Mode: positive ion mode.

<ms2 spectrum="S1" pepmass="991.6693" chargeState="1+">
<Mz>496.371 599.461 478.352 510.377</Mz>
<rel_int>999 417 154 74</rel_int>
<assignment>"" "" "C28H48NO5+" "C29H52NO6+"</assignment>
</ms2>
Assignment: Composition C48H101N2O14P2+; not identified further. This scan alone may not settle the call. Estimated probability 0.97. RT 461 s.

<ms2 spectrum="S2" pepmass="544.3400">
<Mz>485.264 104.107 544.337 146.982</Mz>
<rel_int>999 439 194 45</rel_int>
<assignment>"C25H42O7P+" "C5H14NO+" "C28H51NO7P+ precursor" ""</assignment>
</ms2>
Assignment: Likely the lipid LPC 20:4 (C28H50NO7P, [M+H]+). Estimated probability 0.87. RT 466 s.

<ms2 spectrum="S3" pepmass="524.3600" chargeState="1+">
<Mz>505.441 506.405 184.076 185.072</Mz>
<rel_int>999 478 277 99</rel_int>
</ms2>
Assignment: Ion formula probably C26H53NO7P+. The selected precursor is its M+2 isotope peak. RT 468 s.

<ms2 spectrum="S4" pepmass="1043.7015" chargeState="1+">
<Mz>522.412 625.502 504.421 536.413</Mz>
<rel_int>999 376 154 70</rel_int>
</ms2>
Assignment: Composition C52H105N2O14P2+; not identified further. This scan alone may not settle the call. Much of the strong signal is not assigned to this ion. RT 469 s.

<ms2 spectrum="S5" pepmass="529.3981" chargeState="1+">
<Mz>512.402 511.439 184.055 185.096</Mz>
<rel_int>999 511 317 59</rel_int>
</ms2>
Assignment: Ion formula probably C32H53N2O4+. This scan alone may not settle the call. RT 473 s.

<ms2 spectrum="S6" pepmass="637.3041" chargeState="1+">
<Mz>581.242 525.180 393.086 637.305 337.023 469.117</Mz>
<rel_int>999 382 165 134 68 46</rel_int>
<assignment>"C29H43O8P2+" "C25H35O8P2+" "C15H23O8P2+" "C33H51O8P2+ precursor" "C11H15O8P2+" "C21H27O8P2+"</assignment>
</ms2>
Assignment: Ion formula probably C33H51O8P2+. This ion alone may not settle the call. Estimated probability 0.69. RT 476 s.

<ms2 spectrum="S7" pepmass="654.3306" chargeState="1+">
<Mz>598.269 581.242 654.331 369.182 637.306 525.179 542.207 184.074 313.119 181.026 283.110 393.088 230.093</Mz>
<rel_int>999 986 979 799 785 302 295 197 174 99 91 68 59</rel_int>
<assignment>"C29H46NO8P2+" "C29H43O8P2+" "C33H54NO8P2+ precursor" "C19H30O5P+" "C33H51O8P2+" "C25H35O8P2+" "C25H38NO8P2+" "C5H15NO4P+" "C15H22O5P+" "C5H10O5P+" "" "" "C10H17NO3P+"</assignment>
</ms2>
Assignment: Ion formula probably C33H54NO8P2+. This scan alone may not settle the call. Estimated probability 0.78. RT 477 s.

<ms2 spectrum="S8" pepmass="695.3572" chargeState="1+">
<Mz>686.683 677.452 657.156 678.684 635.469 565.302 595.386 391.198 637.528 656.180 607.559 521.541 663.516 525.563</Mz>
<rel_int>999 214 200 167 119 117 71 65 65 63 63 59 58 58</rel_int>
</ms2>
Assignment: Ion formula probably C35H57N2O8P2+. This ion alone may not settle the call. Much of the strong signal is not assigned to this ion. RT 478 s.

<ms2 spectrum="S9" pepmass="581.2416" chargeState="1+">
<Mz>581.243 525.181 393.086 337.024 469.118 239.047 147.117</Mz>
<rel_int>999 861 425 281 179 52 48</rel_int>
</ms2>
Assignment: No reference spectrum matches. Candidate ion formulas, none certain: C29H43O8P2+ 0.15. Precursor loses C4H8 to 525.181. By mass alone: 147.117 C11H15+. RT 480 s.

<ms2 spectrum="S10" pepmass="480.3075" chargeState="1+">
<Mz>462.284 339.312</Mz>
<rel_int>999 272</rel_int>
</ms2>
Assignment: Composition C23H47NO7P+; not identified further. This scan alone may not settle the call. Much of the strong signal is not assigned to this ion. RT 481 s.

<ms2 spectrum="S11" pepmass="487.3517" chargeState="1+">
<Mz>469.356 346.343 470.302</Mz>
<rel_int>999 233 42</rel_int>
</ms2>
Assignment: Ion formula probably C29H47N2O4+. This scan alone may not settle the call. Much of the strong signal is not assigned to this ion. RT 490 s.

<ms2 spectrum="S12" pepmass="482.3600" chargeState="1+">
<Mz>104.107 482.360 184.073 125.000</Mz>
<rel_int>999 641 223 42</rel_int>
<assignment>"C5H14NO+" "C24H53NO6P+ precursor" "C5H15NO4P+" "C2H6O4P+"</assignment>
</ms2>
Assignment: Likely the lipid LPC O-16:0 (C24H52NO6P, [M+H]+). Estimated probability 0.84. RT 496 s.

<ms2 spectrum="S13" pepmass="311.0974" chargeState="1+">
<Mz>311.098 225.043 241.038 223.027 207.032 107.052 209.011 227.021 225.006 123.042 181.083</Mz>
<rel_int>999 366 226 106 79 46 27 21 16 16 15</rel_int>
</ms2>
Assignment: Reads as siloxane background ion. Estimated probability 0.95. RT 506 s.

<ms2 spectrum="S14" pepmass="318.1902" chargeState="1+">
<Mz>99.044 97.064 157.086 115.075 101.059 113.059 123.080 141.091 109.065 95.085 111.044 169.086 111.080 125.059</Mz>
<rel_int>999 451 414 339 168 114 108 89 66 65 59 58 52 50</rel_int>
<assignment>"C5H7O2+" "C6H9O+" "C8H13O3+" "C6H11O2+" "C5H9O2+" "C6H9O2+" "C8H11O+" "C8H13O2+" "C7H9O+" "C7H11+" "C6H7O2+" "C9H13O3+" "C7H11O+" "C7H9O2+"</assignment>
</ms2>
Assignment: Likely formula C15H24O6 ([M+NH4]+, ion C15H28NO6+). Estimated probability 0.87. RT 506 s.
Possible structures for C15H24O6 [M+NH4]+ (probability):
- CC=COC1C(C2COC(C)(C)O2)OC2OC(C)(C)OC21 (0.11)
- something else (0.89)

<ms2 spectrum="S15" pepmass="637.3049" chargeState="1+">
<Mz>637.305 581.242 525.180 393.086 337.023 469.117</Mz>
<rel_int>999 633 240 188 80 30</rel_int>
<assignment>"C33H51O8P2+ precursor" "C29H43O8P2+" "C25H35O8P2+" "C15H23O8P2+" "C11H15O8P2+" "C21H27O8P2+"</assignment>
</ms2>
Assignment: Tentatively CC(C)(C)c1ccc(OP2(=O)OCC3(CO2)COP(=O)(Oc2ccc(C(C)(C)C)cc2C(C)(C)C)OC3)c(C(C)(C)C)c1 (C33H50O8P2, [M+H]+). This scan alone may not settle the call. Estimated probability 0.59. RT 510 s.
Possible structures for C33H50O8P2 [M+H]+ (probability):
- CC(C)(C)c1ccc(OP2(=O)OCC3(CO2)COP(=O)(Oc2ccc(C(C)(C)C)cc2C(C)(C)C)OC3)c(C(C)(C)C)c1 (0.59)
- something else (0.41)

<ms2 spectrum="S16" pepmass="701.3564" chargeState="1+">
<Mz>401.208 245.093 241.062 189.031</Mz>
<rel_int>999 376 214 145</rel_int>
<assignment>"C20H34O6P+" "C11H18O4P+" "C11H14O4P+" "C7H10O4P+"</assignment>
</ms2>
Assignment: Ion formula probably C35H59O10P2+. Estimated probability 0.75. RT 513 s.

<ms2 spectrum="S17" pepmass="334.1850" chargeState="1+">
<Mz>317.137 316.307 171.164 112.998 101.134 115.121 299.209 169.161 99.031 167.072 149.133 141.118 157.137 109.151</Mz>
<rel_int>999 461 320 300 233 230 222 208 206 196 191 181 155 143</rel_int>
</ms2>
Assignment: Composition C15H28NO7+; not identified further. This scan alone may not settle the call. Much of the strong signal is not assigned to this ion. RT 526 s.

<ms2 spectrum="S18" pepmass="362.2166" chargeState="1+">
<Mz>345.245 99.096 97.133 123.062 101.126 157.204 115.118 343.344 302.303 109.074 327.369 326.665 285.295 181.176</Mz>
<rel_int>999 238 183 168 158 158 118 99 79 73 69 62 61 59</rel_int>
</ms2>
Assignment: Composition C17H32NO7+; not identified further. This scan alone may not settle the call. RT 527 s.

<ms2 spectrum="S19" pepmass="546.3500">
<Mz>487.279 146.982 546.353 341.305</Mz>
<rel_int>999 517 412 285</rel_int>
<assignment>"C23H45NaO7P+" "C2H5NaO4P+" "C26H54NNaO7P+ precursor" "C21H41O3+"</assignment>
</ms2>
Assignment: Likely the lipid LPC 18:0 (C26H54NO7P, [M+Na]+). Estimated probability 0.74. RT 529 s.

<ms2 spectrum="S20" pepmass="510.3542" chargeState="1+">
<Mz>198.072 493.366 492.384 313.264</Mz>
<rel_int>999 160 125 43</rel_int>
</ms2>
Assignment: Ion formula probably C25H53NO7P+. RT 532 s.

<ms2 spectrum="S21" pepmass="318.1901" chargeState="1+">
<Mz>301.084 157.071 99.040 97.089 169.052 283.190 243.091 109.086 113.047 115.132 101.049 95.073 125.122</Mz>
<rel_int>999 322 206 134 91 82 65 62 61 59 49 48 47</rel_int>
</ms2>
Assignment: Composition C15H28NO6+; not identified further. This scan alone may not settle the call. Much of the strong signal is not assigned to this ion. RT 543 s.

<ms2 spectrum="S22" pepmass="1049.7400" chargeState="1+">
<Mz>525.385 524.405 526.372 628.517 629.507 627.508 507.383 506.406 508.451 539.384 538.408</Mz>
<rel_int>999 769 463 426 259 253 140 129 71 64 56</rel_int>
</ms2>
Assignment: Composition C52H109N2O14P2+; not identified further. The selected precursor is its M+2 isotope peak. RT 554 s.

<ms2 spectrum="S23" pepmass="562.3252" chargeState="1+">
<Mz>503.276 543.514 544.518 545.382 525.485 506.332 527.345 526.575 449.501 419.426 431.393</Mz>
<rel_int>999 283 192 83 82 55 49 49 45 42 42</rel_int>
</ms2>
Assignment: A weak lead: LPC 18:0, C26H54NO7P, [M+K]+. This scan alone may not settle the call. Estimated probability 0.52. RT 556 s.

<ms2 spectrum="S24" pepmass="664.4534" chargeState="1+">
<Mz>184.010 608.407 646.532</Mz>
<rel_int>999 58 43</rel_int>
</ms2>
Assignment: Ion formula probably C34H67NO9P+. This scan alone may not settle the call. RT 563 s.

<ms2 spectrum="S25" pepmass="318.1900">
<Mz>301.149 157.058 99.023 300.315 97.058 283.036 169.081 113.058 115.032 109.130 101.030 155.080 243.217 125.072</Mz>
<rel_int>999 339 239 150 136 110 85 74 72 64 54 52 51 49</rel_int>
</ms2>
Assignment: Composition C15H28NO6+; not identified further. This scan alone may not settle the call. RT 564 s.

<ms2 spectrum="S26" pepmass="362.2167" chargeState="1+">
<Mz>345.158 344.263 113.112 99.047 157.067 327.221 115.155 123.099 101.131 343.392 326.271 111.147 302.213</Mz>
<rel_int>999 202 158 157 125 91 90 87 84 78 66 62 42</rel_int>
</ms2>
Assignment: Composition C17H32NO7+; not identified further. This scan alone may not settle the call. RT 570 s.

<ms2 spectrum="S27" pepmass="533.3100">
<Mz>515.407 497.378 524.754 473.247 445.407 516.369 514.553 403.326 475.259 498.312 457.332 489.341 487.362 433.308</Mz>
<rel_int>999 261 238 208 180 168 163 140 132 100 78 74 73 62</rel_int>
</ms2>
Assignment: Ion formula probably C30H45O8+. This scan alone may not settle the call. Much of the strong signal is not assigned to this ion. RT 574 s.

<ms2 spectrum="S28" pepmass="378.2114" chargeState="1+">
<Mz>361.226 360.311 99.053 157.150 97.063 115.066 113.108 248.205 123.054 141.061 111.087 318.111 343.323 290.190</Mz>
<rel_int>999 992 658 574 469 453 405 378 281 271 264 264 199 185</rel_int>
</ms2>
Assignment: Ion formula probably C17H32NO8+. This scan alone may not settle the call. RT 587 s.

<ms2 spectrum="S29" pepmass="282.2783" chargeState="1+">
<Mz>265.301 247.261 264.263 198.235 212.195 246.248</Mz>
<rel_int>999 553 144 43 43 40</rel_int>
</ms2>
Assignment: Ion formula probably C18H36NO+. Much of the strong signal is not assigned to this ion. RT 589 s.

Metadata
Sample origin: Homo sapiens
Instrument: LTQ Velos ETD
Preparation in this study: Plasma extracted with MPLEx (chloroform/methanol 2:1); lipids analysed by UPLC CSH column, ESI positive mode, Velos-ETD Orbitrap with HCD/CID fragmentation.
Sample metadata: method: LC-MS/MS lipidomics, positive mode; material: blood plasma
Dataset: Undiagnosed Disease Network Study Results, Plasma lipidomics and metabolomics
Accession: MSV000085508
